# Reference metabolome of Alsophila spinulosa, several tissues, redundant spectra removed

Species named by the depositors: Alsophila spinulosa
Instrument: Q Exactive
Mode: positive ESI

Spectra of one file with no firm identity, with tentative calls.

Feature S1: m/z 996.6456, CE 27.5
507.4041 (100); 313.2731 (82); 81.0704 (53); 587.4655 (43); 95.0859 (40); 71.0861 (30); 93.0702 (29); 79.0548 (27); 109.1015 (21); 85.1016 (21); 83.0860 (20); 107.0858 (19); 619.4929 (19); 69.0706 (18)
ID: Low-mass fragments fit 109.1015 C8H13+, 107.0858 C8H11+, 95.0859 C7H11+, 93.0702 C7H9+, 85.1016 C6H13+, 83.0860 C6H11+, 81.0704 C6H9+, 79.0548 C6H7+. No formula scored well. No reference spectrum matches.

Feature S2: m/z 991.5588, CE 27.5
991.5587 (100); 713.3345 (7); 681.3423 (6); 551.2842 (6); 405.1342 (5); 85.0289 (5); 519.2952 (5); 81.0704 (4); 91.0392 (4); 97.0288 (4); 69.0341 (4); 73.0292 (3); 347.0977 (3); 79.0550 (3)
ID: Low-mass fragments fit 97.0288 C5H5O2+, 91.0392 C3H7O3+, 85.0289 C4H5O2+, 81.0704 C6H9+. No formula scored well. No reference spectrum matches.

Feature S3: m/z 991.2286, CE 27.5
271.0596 (100) "C15H11O5+"; 151.0389 (24) "C8H7O3+"; 121.0285 (18) "C7H5O2+"; 107.0494 (16) "C7H7O+"; 257.0440 (16) "C14H9O5+"; 242.0571 (13) "C14H10O4+•"; 419.0753 (13) "C23H15O8+"; 675.1326 (12); 215.0702 (11) "C13H11O3+"; 591.1122 (10) "C30H23O13+"; 149.0233 (9) "C8H5O3+"; 729.1456 (8) "C37H29O16+"; 147.0439 (8) "C9H7O2+"; 681.1595 (7) "C37H29O13+"
ID: Likely formula C51H42O21 ([M+H]+, ion C51H43O21+). Likely class: Flavonoids.

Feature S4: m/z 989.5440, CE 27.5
989.5432 (100) "C51H82NaO17+ (precursor)"; 519.2897 (6) "C36H39O3+"; 405.1341 (6) "C24H21O6+"; 549.2673 (5) "C27H42NaO10+"; 97.0288 (4) "C5H5O2+"; 85.0291 (4) "C4H5O2+"; 681.3478 (4); 711.3236 (4) "C35H51O15+"; 81.0706 (4) "C6H9+"; 79.0549 (3) "C6H7+"; 93.0703 (3) "C7H9+"; 73.0291 (3) "C3H5O2+"; 243.0838 (3) "C9H16NaO6+"; 91.0549 (3) "C7H7+"
ID: Ion formula probably C51H82NaO17+.

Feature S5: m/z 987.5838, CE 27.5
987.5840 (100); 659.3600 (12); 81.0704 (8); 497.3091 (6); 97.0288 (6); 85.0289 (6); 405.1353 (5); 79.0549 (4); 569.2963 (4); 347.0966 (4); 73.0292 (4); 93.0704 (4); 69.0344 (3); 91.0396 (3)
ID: Low-mass fragments fit 97.0288 C5H5O2+, 93.0704 C7H9+, 91.0396 C3H7O3+, 85.0289 C4H5O2+, 81.0704 C6H9+. No formula scored well. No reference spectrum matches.

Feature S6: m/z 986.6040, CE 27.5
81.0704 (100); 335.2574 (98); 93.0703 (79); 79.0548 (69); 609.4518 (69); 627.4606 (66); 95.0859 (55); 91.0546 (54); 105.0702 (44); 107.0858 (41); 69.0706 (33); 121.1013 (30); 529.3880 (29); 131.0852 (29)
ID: Low-mass fragments fit 131.0852 C10H11+, 121.1013 C9H13+, 107.0858 C8H11+, 105.0702 C8H9+, 95.0859 C7H11+, 93.0703 C7H9+, 91.0546 C7H7+, 81.0704 C6H9+, 79.0548 C6H7+. No formula scored well. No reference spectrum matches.

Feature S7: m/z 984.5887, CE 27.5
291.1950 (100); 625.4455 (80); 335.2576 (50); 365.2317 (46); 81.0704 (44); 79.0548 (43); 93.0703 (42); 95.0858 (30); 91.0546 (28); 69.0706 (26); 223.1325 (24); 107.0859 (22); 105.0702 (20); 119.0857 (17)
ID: Low-mass fragments fit 119.0857 C9H11+, 107.0859 C8H11+, 105.0702 C8H9+, 95.0858 C7H11+, 93.0703 C7H9+, 91.0546 C7H7+, 81.0704 C6H9+, 79.0548 C6H7+. No formula scored well. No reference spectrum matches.

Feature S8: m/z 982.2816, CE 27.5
83.0497 (100) "C5H7O+"; 429.0598 (74); 457.0550 (62) "C25H13O9+"; 401.0649 (47); 137.0234 (35) "C7H5O3+"; 619.1072 (30); 295.0597 (25) "C17H11O5+"; 355.0590 (25); 69.0342 (23) "C4H5O+"; 281.0432 (22); 81.0340 (19) "C5H5O+"; 383.0536 (19); 373.0705 (19) "C22H13O6+"; 411.0490 (19)
ID: Ion formula probably C43H52NO25+. Likely class: Flavonoids.

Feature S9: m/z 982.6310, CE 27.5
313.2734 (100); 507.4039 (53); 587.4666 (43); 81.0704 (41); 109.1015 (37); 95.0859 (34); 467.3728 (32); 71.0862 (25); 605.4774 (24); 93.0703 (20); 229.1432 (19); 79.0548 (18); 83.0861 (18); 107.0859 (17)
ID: Low-mass fragments fit 109.1015 C8H13+, 107.0859 C8H11+, 95.0859 C7H11+, 93.0703 C7H9+, 83.0861 C6H11+, 81.0704 C6H9+, 79.0548 C6H7+. No formula scored well. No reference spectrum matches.

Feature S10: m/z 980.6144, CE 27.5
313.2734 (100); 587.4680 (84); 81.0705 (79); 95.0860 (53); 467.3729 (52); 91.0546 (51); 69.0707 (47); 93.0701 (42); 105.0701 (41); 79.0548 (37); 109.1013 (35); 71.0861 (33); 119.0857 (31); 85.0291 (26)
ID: Low-mass fragments fit 119.0857 C9H11+, 109.1013 C8H13+, 105.0701 C8H9+, 95.0860 C7H11+, 93.0701 C7H9+, 91.0546 C7H7+, 81.0705 C6H9+, 79.0548 C6H7+. No formula scored well. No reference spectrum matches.

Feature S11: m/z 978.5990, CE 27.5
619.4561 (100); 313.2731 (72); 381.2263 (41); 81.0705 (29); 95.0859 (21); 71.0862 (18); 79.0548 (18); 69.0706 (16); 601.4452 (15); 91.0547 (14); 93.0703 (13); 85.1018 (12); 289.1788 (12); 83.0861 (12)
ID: Low-mass fragments fit 95.0859 C7H11+, 93.0703 C7H9+, 91.0547 C7H7+, 83.0861 C6H11+, 81.0705 C6H9+, 79.0548 C6H7+. No formula scored well. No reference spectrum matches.

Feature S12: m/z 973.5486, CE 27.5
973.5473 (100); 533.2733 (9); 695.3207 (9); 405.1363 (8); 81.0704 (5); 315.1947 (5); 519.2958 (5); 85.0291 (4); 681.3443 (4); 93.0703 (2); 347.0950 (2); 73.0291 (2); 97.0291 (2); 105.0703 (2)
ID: Low-mass fragments fit 105.0703 C8H9+, 93.0703 C7H9+, 81.0704 C6H9+. No formula scored well. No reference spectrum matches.

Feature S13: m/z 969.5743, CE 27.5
969.5734 (100) "C49H86NaO17+ (precursor)"; 659.3619 (10); 497.3101 (8); 405.1381 (7); 73.0291 (3) "C3H5O2+"; 97.0290 (3) "C5H5O2+"; 85.0292 (3) "C4H5O2+"; 67.0551 (3) "C5H7+"; 95.0859 (3) "C7H11+"; 347.0964 (3) "C14H19O10+"; 81.0706 (2) "C6H9+"; 92.0859 (2); 93.0700 (2) "C7H9+"; 79.0553 (2) "C6H7+"
ID: Likely formula C49H86O17 ([M+Na]+, ion C49H86NaO17+).

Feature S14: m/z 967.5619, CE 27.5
625.4453 (100) "C39H61O6+"; 81.0704 (87) "C6H9+"; 79.0547 (54) "C6H7+"; 291.1949 (53) "C18H27O3+"; 335.2573 (53) "C21H35O3+"; 109.0651 (52) "C7H9O+"; 67.0550 (52) "C5H7+"; 93.0702 (40) "C7H9+"; 95.0494 (40) "C6H7O+"; 105.0702 (29) "C8H9+"; 95.0858 (27) "C7H11+"; 91.0546 (26) "C7H7+"; 135.0801 (23) "C9H11O+"; 119.0859 (22) "C9H11+"
ID: Ion formula probably C51H83O17+.

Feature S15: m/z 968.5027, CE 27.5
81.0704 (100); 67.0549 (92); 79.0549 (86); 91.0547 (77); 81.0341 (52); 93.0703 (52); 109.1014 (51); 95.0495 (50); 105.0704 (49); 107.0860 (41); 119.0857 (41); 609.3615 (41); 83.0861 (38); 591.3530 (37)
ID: Low-mass fragments fit 119.0857 C9H11+, 109.1014 C8H13+, 107.0860 C8H11+, 105.0704 C8H9+, 95.0495 C6H7O+, 93.0703 C7H9+, 91.0547 C7H7+, 83.0861 C6H11+, 81.0704 C6H9+, 81.0341 C5H5O+. No formula scored well. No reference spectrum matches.
